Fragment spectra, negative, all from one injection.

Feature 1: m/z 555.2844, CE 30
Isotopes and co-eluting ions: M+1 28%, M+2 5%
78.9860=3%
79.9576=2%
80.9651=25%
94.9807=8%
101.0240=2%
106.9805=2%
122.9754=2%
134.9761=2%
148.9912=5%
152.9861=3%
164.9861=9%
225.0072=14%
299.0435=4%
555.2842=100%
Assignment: Tentatively the lipid SQMG 16:0 (C25H48O11S, [M-H]-). Confidence 0.61. Elutes at 862 s.
Peaks: m/z 555.2842 precursor | m/z 299.0435 C9H15O9S- | m/z 225.0072 C6H9O7S- | m/z 164.9861 C4H5O5S- | m/z 152.9861 C3H5O5S- | m/z 148.9912 C4H5O4S- | m/z 134.9761 C3H3O4S- | m/z 122.9754 C2H3O4S- | m/z 106.9805 C2H3O3S- | m/z 101.0240 C4H5O3- | m/z 94.9807 CH3O3S- | m/z 80.9651 HO3S- | m/z 78.9860 CH3O2S-

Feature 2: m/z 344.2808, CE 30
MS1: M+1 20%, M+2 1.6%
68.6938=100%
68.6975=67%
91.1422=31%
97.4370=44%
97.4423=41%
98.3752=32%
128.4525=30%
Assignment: Best ion formula, uncertain: C19H38NO4-. A better scan would help confirm this. Some main peaks are unassigned, so the spectrum may be mixed. Elutes at 862 s.

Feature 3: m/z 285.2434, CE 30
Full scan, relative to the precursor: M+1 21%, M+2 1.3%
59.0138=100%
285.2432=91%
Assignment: Ion C17H33O3-, likely [M-H]- of C17H34O3; structure open. Confidence 0.74. Elutes at 866 s.
Peaks: m/z 285.2432 precursor | m/z 59.0138 C2H3O2-

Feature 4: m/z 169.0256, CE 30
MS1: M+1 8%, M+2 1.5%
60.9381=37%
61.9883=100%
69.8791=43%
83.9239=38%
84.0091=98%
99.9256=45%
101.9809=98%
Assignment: Best ion formula, uncertain: C6H5N2O4-. Some main peaks are unassigned, so the spectrum may be mixed. Elutes at 868 s.

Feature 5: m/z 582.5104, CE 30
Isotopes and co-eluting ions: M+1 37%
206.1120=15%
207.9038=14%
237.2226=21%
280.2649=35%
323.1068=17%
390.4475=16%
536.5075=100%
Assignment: Composition C35H68NO5-; not identified further. A better scan would help confirm this. Elutes at 869 s.

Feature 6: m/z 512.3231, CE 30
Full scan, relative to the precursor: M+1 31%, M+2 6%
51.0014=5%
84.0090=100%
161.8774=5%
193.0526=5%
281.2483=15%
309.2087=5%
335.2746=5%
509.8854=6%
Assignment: Candidate ion formulas, none certain: C27H46NO8-, score 0.83. The first would be C27H47NO8 as [M-H]-. If C27H46NO8-: assigned ions: 335.2746 C25H35-, 281.2483 C18H33O2-, 84.0090 C3H2NO2-. Elutes at 871 s.

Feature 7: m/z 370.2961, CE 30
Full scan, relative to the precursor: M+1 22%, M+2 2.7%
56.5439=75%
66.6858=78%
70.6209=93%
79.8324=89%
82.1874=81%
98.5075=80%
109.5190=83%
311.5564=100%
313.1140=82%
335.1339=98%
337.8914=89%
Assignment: Best ion formula, uncertain: C21H40NO4-. Some main peaks are unassigned, so the spectrum may be mixed. Elutes at 873 s.

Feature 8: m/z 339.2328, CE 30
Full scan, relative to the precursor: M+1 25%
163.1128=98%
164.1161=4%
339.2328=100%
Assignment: Likely 2,2`-Methylenebis(6-tert-butyl-p-cresol), Cc1cc(Cc2cc(C)cc(C(C)(C)C)c2O)c(O)c(C(C)(C)C)c1 (C23H32O2, [M-H]-). Confidence 0.88. Elutes at 874 s.
Ranked candidates for C23H32O2 [M-H]-: 2,2`-Methylenebis(6-tert-butyl-p-cresol), Cc1cc(Cc2cc(C)cc(C(C)(C)C)c2O)c(O)c(C(C)(C)C)c1 88% | other 12%
Peaks: m/z 339.2328 precursor | m/z 163.1128 C11H15O-

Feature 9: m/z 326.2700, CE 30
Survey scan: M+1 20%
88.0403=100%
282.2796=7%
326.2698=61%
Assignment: [M-H]- of C19H37NO3; a weak lead is Ala-C16:0, CCCCCCCCCCCCCCCC(=O)NC(C)C(=O)O or something close to it. Confidence 0.51. Elutes at 877 s.
Ranked candidates for C19H37NO3 [M-H]-: Ala-C16:0, CCCCCCCCCCCCCCCC(=O)NC(C)C(=O)O 51% | 2-[hexadecanoyl(methyl)amino]acetic acid, CCCCCCCCCCCCCCCC(=O)N(C)CC(=O)O 11% | other 38%
Peaks: m/z 326.2698 precursor | m/z 282.2796 C18H36NO- | m/z 88.0403 C3H6NO2-

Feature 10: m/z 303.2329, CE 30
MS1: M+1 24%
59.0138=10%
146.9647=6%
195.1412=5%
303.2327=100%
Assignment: Best ion formula, uncertain: C20H31O2-. Elutes at 880 s.

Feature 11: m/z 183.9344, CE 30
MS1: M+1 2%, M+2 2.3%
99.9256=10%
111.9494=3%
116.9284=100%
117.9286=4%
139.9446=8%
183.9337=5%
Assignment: Reads as inorganic or metal-containing ion. Confidence 0.80. Elutes at 886 s.

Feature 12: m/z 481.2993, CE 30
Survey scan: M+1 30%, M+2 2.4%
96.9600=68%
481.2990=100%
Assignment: Ion C27H45O5S-, likely [M-H]- of C27H46O5S; structure open. A better scan would help confirm this. Confidence 0.89. Elutes at 886 s.
Ranked candidates for C27H46O5S [M-H]-: larsucosterol, CC(CCCC(C)(C)O)C1CCC2C3CC=C4CC(OS(=O)(=O)O)CCC4(C)C3CCC12C 39% | hydroxycholesterol 24-sulfate, CC(C)C(CCC(C)C1CCC2C3CC=C4CC(O)CCC4(C)C3CCC12C)OS(=O)(=O)O 7% | hydroxycholesterol 3-sulfate, CC(C)C(O)CCC(C)C1CCC2C3CC=C4CC(OS(=O)(=O)O)CCC4(C)C3CCC12C 6% | 26-hydroxycholesterol 3-sulfate, CC(CO)CCCC(C)C1CCC2C3CC=C4CC(OS(=O)(=O)O)CCC4(C)C3CCC12C 3% | CC(C)CCCC(C)C1CCC2C3CC4OC45CC(OS(=O)(=O)O)CCC5(C)C3CCC12C 3% | other 42%
Peaks: m/z 481.2990 precursor | m/z 96.9600 HO4S-

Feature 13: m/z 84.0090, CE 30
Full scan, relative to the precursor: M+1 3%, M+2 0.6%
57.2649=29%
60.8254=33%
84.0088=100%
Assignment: Best ion formula, uncertain: C3H2NO2-. May be an in-source fragment. Elutes at 887 s.

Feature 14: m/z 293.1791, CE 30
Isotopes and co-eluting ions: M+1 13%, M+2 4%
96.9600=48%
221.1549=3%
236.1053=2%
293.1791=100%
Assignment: Ion C14H29O4S-, likely [M-H]- of C14H30O4S; structure open. Confidence 0.99. Elutes at 887 s.
Ranked candidates for C14H30O4S [M-H]-: Myristyl sulfate, CCCCCCCCCCCCCCOS(=O)(=O)O 30% | sodium-tetradecyl-sulfate, CCCCC(CC)CCC(CC(C)C)OS(=O)(=O)O 11% | other 59%
Peaks: m/z 293.1791 precursor | m/z 221.1549 C14H21O2- | m/z 96.9600 HO4S-

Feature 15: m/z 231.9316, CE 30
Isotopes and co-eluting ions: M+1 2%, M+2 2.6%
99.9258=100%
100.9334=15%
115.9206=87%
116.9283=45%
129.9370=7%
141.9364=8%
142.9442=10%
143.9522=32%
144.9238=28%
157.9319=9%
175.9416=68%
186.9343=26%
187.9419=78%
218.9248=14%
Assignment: Reads as inorganic or metal-containing ion. Confidence 0.80. Elutes at 887 s.

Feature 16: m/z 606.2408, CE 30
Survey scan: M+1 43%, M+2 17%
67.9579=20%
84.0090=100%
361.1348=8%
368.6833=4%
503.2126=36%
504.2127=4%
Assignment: Candidate ion formulas, none certain: C26H40NO15-, score 0.89. The first would be C26H41NO15 as [M-H]-. If C26H40NO15-: peaks explained: 503.2126 C23H35O12-, 361.1348 C12H25O12-, 84.0090 C3H2NO2-. Elutes at 893 s.

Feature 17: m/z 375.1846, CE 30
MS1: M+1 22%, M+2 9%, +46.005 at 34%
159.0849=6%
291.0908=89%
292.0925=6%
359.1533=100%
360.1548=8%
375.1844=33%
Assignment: Candidate ion formulas, none certain: C20H28N2O3P-, score 0.56; C21H28ClN2O2-, score 0.09. The first would be C20H29N2O3P as [M-H]-. If C20H28N2O3P-: main product ions: 359.1533 C19H24N2O3P-, 291.0908 C14H16N2O3P-. Elutes at 894 s.

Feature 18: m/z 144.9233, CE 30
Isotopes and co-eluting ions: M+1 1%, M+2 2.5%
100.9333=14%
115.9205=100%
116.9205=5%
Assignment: Reads as inorganic or metal-containing ion. Confidence 0.80. Elutes at 896 s.

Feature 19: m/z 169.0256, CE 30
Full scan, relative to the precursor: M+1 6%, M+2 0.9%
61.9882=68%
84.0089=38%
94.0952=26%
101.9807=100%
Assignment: Best ion formula, uncertain: C6H5N2O4-. Some main peaks are unassigned, so the spectrum may be mixed. Elutes at 899 s.

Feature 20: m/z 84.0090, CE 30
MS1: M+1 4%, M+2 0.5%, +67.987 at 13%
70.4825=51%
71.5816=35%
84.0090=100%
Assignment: Best ion formula, uncertain: C3H2NO2-. May be an in-source fragment. Elutes at 902 s.

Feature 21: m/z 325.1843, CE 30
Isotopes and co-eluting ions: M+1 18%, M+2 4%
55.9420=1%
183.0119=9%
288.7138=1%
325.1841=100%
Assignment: Ion C18H29O3S-, likely [M-H]- of C18H30O3S; structure open. Confidence 0.76. Elutes at 903 s.
Ranked candidates for C18H30O3S [M-H]-: Dodecylbenzenesulfonic acid, CCCCCCCCCCCCc1ccc(S(=O)(=O)O)cc1 30% | 4-dodecan-3-ylbenzenesulfonic acid, CCCCCCCCCC(CC)c1ccc(S(=O)(=O)O)cc1 9% | 2-dodecylbenzenesulfonic acid, CCCCCCCCCCCCc1ccccc1S(=O)(=O)O 4% | other 57%
Peaks: m/z 325.1841 precursor | m/z 183.0119 C8H7O3S-

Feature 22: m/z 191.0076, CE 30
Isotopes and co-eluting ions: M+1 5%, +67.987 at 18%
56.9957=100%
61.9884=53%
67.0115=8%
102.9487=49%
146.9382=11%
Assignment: Best ion formula, uncertain: C6H4N2NaO4-. This ion alone may not settle the call. Elutes at 907 s.

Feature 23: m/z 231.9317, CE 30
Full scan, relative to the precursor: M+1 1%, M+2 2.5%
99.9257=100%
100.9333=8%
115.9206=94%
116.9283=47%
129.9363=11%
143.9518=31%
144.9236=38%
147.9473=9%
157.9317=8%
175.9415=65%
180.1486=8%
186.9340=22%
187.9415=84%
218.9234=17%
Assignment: Reads as inorganic or metal-containing ion. Confidence 0.80. Elutes at 914 s.

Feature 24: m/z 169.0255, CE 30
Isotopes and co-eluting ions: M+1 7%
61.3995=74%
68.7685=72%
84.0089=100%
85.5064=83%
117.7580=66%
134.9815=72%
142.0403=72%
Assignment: Composition C6H5N2O4-; not identified further. Some main peaks are unassigned, so the spectrum may be mixed. Elutes at 915 s.

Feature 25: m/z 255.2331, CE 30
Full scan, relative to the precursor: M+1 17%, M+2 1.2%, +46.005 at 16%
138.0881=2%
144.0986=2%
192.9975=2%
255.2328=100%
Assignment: Composition C16H31O2-; not identified further. Elutes at 915 s.

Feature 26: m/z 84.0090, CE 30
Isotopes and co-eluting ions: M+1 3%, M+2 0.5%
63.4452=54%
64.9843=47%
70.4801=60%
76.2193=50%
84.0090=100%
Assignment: Composition C3H2NO2-; not identified further. May be an in-source fragment. Some main peaks are unassigned, so the spectrum may be mixed. Elutes at 918 s.

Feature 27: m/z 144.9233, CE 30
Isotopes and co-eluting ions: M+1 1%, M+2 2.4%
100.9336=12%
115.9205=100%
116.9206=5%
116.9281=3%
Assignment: Reads as inorganic or metal-containing ion. Confidence 0.80. Elutes at 927 s.

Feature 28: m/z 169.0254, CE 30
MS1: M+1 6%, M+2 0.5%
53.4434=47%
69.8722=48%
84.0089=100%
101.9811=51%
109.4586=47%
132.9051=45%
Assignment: Composition C6H5N2O4-; not identified further. Some main peaks are unassigned, so the spectrum may be mixed. Elutes at 930 s.

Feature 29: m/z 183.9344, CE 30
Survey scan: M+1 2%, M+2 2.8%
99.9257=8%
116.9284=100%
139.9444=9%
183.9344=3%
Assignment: Reads as inorganic or metal-containing ion. Confidence 0.80. Elutes at 932 s.

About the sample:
Mass spectrometer: Thermo Scientific Q Exactive Plus
